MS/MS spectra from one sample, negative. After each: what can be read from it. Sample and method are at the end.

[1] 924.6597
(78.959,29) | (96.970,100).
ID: Likely the lipid PI-Cer 42:0;O4 (C48H96NO13P, [M-H]-). Confidence 0.78.
Peak formulas, by exact mass: 78.959 O3P-; 96.970 H2O4P-

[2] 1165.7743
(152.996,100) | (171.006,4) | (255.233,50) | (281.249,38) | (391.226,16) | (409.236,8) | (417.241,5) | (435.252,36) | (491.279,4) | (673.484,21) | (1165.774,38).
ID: Likely formula C61H116O16P2 ([M-H]-, ion C61H115O16P2-). Class: Glycerophospholipids. Confidence 0.93.
Peak formulas, by exact mass: 152.996 C3H6O5P-; 255.233 C16H31O2-; 281.249 C18H33O2-; 409.236 C19H38O7P-; 417.241 C21H38O6P-; 435.252 C21H40O7P-; 673.484 C37H70O8P-; 1165.774 precursor
Chance of each structure for C61H116O16P2 [M-H]-: CCCCCCCCC=CCCCCCCCC(=O)OCC(O)COP(=O)(O)OCC(O)COP(=O)(O)OCC(COC(=O)CCCCCCCCCCCCCCC)OC(=O)CCCCCCCC=CCCCCCCCC 0.08; CCCCCCCCC=CCCCCCCCC(=O)OCC(O)COP(=O)(O)OCC(O)COP(=O)(O)OCC(COC(=O)CCCCCCCC=CCCCCCCCC)OC(=O)CCCCCCCCCCCCCCC 0.05; not listed 0.87

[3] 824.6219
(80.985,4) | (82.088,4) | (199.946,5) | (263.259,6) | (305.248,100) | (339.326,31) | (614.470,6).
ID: Likely the lipid PE 42:3 (C47H88NO8P, [M-H]-). Confidence 0.81.
Peak formulas, by exact mass: 305.248 C20H33O2-; 339.326 C22H43O2-

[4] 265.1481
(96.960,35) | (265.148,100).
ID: Likely formula C12H26O4S ([M-H]-, ion C12H25O4S-). Class: Organic sulfuric acids and derivatives. A better scan would help confirm this. Confidence 0.73.
Peak formulas, by exact mass: 96.960 HO4S- loss of C12H24; 265.148 precursor
Chance of each structure for C12H26O4S [M-H]-: Dodecyl sulfate, CCCCCCCCCCCCOS(=O)(=O)O 0.20; dodecan-5-yl hydrogen sulfate, CCCCCCCC(CCCC)OS(=O)(=O)O 0.03; dodecan-6-yl hydrogen sulfate, CCCCCCC(CCCCC)OS(=O)(=O)O 0.03; 2-methylundecyl hydrogen sulfate, CCCCCCCCCC(C)COS(=O)(=O)O 0.03; 7-methylundecyl hydrogen sulfate, CCCCC(C)CCCCCCOS(=O)(=O)O 0.03; not listed 0.68

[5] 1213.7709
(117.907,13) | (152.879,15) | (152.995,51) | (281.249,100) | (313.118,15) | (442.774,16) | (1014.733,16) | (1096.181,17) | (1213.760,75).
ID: Ion formula probably C65H115O16P2-. Class: Glycerophospholipids. Confidence 0.84.
Peak formulas, by exact mass: 152.995 C3H6O5P-; 281.249 C18H33O2-; 1213.760 precursor
Chance of each structure for C65H116O16P2 [M-H]-: CCC=CCC=CCC=CCC=CCC=CCCCC(=O)OCC(O)COP(=O)(O)OCC(O)COP(=O)(O)OCC(COC(=O)CCCCCCCC=CCCCCCCCC)OC(=O)CCCCCCCCCCCCCCCCC 0.10; CCC=CCC=CCC=CCC=CCCCCCCC(=O)OCC(O)COP(=O)(O)OCC(O)COP(=O)(O)OCC(COC(=O)CCCCCCCC=CCCCCCCCC)OC(=O)CCCCCCCC=CCCCCCCCC 0.03; not listed 0.87

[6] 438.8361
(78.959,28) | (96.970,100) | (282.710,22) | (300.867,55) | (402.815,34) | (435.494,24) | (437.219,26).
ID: Reads as inorganic or metal-containing ion. Confidence 0.80.

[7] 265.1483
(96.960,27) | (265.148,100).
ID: Likely formula C12H26O4S ([M-H]-, ion C12H25O4S-). Class: Organic sulfuric acids and derivatives. Confidence 0.78.
Peak formulas, by exact mass: 96.960 HO4S- loss of C12H24; 265.148 precursor
Chance of each structure for C12H26O4S [M-H]-: Dodecyl sulfate, CCCCCCCCCCCCOS(=O)(=O)O 0.27; dodecan-5-yl hydrogen sulfate, CCCCCCCC(CCCC)OS(=O)(=O)O 0.05; dodecan-6-yl hydrogen sulfate, CCCCCCC(CCCCC)OS(=O)(=O)O 0.05; 2-methylundecyl hydrogen sulfate, CCCCCCCCCC(C)COS(=O)(=O)O 0.04; 7-methylundecyl hydrogen sulfate, CCCCC(C)CCCCCCOS(=O)(=O)O 0.04; not listed 0.55

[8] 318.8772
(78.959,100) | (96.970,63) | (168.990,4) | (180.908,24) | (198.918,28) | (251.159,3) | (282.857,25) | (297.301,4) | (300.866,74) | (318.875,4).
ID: Reads as inorganic or metal-containing ion. Confidence 0.80.

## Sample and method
Organism or sample type: Homo sapiens
Instrument: Thermo Q Exactive Orbitrap
Extract: butanol-methanol (1:1)
Method: negative polarity, reversed-phase C18
Material: LNCaP AI cells
Strain: LNCaP AI
This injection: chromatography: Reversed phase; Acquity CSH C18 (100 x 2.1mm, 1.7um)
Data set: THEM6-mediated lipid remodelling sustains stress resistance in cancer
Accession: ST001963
